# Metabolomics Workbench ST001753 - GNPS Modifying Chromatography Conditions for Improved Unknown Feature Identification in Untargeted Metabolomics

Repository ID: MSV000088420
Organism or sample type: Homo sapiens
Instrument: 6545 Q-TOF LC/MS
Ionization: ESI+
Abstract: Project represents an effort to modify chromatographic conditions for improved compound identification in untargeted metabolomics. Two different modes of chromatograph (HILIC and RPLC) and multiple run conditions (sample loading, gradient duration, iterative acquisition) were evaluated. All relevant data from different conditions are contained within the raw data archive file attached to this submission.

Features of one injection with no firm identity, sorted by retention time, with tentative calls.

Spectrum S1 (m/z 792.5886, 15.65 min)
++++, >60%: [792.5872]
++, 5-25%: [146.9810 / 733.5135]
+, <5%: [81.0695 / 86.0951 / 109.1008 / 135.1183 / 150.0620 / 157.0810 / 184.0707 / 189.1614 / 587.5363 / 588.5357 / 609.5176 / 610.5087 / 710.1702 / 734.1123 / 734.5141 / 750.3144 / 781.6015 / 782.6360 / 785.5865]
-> Losses from the precursor: C3H9N to 733.5135. Fragments with one fitting formula: 109.1008 C8H13+, 81.0695 C6H9+.

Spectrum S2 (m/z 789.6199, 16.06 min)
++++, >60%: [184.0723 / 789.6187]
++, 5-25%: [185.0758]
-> Probably PC 36:1, C44H86NO8P, as [M+H]+. The selected precursor is its M+1 isotope peak. Confidence 0.78.

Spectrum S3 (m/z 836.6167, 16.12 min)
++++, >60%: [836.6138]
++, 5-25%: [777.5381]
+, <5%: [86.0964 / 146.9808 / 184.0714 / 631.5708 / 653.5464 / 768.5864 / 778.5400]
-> Ion formula probably C46H88NNaO8P+. Likely class: Glycerophospholipids. Confidence 0.65.
Peak formulas, by exact mass: 86.0964 C5H12N+; 146.9808 C2H5NaO4P+; 777.5381 C43H79NaO8P+ (loss of C3H9N); 836.6138 C46H88NNaO8P+ precursor

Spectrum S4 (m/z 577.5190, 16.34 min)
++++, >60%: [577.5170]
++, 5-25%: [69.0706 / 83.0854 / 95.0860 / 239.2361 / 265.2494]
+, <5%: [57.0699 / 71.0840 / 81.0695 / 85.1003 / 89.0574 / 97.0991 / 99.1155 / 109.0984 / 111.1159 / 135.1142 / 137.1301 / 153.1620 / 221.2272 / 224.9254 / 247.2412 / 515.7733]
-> Ion formula probably C37H69O4+.
Peak formulas, by exact mass: 57.0699 C4H9+; 69.0706 C5H9+; 81.0695 C6H9+; 83.0854 C6H11+; 85.1003 C6H13+; 95.0860 C7H11+; 111.1159 C8H15+; 239.2361 C16H31O+; 247.2412 C18H31+; 577.5170 C37H69O4+ precursor

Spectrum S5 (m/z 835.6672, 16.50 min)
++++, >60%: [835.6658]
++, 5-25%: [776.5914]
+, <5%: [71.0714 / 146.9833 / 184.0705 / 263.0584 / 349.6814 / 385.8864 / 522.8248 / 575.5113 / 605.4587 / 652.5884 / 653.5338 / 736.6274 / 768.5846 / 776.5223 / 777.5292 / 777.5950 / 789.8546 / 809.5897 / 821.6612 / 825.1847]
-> Probably SM 42:2;O2, C47H93N2O6P, as [M+Na]+. Confidence 0.76.
Peak formulas, by exact mass: 146.9833 C4H4O4P+; 776.5914 C44H84NNaO6P+ (loss of C3H9N); 835.6658 C47H93N2NaO6P+ precursor

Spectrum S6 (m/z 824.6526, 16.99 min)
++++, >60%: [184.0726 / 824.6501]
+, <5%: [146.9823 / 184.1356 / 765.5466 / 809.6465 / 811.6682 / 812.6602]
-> Probably PC O-40:4, C48H90NO7P, as [M+H]+. Another ion of the same compound would help confirm this. Confidence 0.88.
Peak formulas, by exact mass: 184.0726 C5H15NO4P+; 824.6501 C48H91NO7P+ precursor

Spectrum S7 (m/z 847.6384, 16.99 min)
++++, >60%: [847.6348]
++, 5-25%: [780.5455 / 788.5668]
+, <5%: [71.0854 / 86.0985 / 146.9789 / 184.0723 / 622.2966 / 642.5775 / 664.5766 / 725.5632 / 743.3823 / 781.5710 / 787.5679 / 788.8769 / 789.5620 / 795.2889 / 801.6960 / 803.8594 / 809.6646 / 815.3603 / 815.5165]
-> Probably PC O-40:4, C48H90NO7P, as [M+Na]+. The selected precursor is its M+1 isotope peak. Confidence 0.87.

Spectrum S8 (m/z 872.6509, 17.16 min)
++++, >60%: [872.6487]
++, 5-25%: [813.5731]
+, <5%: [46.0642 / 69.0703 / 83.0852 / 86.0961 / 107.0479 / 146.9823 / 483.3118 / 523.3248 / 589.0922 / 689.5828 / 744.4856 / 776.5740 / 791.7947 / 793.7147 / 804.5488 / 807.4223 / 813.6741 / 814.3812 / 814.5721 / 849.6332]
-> Ion formula probably C50H92NNaO7P+. This scan alone may not settle the call. Confidence 0.70.
Peak formulas, by exact mass: 46.0642 C2H8N+; 69.0703 C5H9+; 83.0852 C6H11+; 86.0961 C5H12N+; 146.9823 C2H5NaO4P+; 813.5731 C47H83NaO7P+ (loss of C3H9N); 814.5721 C46H82NNaO7P+ (loss of C4H10); 872.6487 C50H92NNaO7P+ precursor

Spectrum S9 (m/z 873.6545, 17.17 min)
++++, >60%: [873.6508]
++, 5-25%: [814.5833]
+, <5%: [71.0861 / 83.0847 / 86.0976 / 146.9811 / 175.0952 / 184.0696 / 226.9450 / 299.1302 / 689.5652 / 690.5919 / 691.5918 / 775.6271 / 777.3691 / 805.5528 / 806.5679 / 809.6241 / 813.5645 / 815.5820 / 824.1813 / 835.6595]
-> Fragments with one fitting formula: 83.0847 C6H11+, 71.0861 C5H11+.

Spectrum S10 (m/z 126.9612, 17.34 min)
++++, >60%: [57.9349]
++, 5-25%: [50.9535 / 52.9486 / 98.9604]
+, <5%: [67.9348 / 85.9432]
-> Likely inorganic or metal-containing ion. Confidence 0.80.

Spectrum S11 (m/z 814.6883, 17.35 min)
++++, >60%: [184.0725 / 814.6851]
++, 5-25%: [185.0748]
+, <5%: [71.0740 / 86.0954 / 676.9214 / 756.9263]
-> Probably SM 42:2;O2, C47H93N2O6P, as [M+H]+. The selected precursor is its M+1 isotope peak. Confidence 0.83.

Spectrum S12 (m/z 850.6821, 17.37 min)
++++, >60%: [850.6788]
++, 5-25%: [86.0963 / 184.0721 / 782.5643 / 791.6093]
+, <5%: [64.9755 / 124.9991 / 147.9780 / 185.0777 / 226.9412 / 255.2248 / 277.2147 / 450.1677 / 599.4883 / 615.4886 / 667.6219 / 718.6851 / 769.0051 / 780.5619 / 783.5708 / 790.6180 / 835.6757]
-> Ion formula probably C48H95N2NaO6P+. The selected precursor is its M+1 isotope peak.

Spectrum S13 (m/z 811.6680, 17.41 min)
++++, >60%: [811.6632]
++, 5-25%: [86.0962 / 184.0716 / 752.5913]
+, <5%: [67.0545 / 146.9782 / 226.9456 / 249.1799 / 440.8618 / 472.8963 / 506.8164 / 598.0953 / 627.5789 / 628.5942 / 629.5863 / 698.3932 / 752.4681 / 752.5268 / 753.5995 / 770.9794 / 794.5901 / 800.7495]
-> Losses from the precursor: C3H9N to 752.5913. Fragments with one fitting formula: 86.0962 C5H12N+, 67.0545 C5H7+.

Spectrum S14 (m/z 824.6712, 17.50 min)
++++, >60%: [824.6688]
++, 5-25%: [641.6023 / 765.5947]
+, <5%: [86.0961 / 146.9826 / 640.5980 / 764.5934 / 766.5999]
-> Ion formula probably C46H93N2NaO6P+. The selected precursor is its M+1 isotope peak.

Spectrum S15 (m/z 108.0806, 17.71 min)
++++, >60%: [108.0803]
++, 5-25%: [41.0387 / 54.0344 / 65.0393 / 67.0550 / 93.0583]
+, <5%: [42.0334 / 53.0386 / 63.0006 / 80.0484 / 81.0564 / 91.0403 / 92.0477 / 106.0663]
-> Ion formula probably C7H10N+. This spectrum alone may not be enough to confirm it. Confidence 0.84.
Peak formulas, by exact mass: 41.0387 C3H5+ (loss of C4H5N); 42.0334 C2H4N+ (loss of C5H6); 53.0386 C4H5+ (loss of C3H5N); 54.0344 C3H4N+ (loss of C4H6); 65.0393 C5H5+ (loss of C2H5N); 67.0550 C5H7+ (loss of C2H3N); 80.0484 C5H6N+ (loss of C2H4); 108.0803 C7H10N+ precursor

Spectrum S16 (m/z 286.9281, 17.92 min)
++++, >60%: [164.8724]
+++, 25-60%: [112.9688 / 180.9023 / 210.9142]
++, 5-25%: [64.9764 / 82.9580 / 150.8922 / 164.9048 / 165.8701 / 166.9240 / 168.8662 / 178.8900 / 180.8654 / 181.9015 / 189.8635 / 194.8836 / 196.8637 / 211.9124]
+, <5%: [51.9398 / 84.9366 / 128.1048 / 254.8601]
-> Likely inorganic or metal-containing ion. Confidence 0.80.

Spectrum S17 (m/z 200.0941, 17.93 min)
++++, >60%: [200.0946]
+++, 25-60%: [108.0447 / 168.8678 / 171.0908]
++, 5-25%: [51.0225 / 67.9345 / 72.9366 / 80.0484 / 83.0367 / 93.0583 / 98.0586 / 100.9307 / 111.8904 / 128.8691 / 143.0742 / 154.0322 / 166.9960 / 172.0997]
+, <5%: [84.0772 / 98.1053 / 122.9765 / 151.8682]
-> Losses from the precursor: CO to 172.0997. Fragments with one fitting formula: 171.0908 C11H11N2+, 51.0225 C4H3+.

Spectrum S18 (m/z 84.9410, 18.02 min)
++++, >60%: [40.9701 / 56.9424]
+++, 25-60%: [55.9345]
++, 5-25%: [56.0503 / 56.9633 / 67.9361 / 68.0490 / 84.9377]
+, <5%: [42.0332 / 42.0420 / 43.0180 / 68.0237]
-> Likely inorganic or metal-containing ion. Confidence 0.80.

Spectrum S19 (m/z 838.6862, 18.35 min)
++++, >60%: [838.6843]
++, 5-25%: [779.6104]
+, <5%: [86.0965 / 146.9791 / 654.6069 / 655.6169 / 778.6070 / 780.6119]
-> Ion formula probably C47H95N2NaO6P+. The selected precursor is its M+1 isotope peak.

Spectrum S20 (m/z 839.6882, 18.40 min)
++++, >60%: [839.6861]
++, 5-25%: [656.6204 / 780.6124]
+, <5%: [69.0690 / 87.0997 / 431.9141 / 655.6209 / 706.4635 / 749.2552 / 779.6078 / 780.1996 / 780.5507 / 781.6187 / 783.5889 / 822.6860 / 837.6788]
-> Tentatively the lipid SM 42:1;O2 (C47H95N2O6P, [M+Na]+). The selected precursor is its M+2 isotope peak. Confidence 0.59.

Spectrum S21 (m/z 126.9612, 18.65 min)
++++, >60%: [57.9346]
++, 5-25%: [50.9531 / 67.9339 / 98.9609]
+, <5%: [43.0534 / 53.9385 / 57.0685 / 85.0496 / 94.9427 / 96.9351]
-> Likely inorganic or metal-containing ion. Confidence 0.80.

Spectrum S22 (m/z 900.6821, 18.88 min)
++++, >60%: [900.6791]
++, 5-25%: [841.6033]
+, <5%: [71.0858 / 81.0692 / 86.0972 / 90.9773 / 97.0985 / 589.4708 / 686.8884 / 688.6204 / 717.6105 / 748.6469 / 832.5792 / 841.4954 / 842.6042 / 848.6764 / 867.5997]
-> Likely formula C52H96NO7P ([M+Na]+, ion C52H96NNaO7P+). Likely class: Glycerophospholipids. Confidence 0.79.
Peak formulas, by exact mass: 71.0858 C5H11+; 81.0692 C6H9+; 86.0972 C5H12N+; 841.6033 C49H87NaO7P+ (loss of C3H9N); 900.6791 C52H96NNaO7P+ precursor
